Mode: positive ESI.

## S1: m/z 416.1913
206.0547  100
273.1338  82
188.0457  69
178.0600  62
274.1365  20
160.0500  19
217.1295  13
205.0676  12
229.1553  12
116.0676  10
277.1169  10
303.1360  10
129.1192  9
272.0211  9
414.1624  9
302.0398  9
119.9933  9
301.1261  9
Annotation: Not annotated. Eluted at 4.4 min.

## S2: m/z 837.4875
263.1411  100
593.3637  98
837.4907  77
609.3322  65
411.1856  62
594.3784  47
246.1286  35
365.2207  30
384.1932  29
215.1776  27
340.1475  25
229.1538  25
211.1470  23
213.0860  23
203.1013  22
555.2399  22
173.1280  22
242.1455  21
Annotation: Not annotated. Eluted at 4.4 min.

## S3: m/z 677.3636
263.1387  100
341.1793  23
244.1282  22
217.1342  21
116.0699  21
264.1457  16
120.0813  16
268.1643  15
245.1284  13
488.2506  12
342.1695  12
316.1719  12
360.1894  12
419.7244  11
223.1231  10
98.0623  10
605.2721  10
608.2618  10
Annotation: By mass alone: 120.0813 C8H10N+, 116.0699 C5H10NO2+. Commonly read as 120.0813 (phenylalanine immonium), though other structures fit. Eluted at 4.4 min.

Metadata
Organism or sample type: Stenotrophomonas maltophilia
Instrument: maXis
Preparation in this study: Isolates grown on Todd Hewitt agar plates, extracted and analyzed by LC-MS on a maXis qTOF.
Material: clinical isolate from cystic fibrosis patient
Medium: Todd Hewitt agar
Study: CF Strains Todd Hewitt Agar
MassIVE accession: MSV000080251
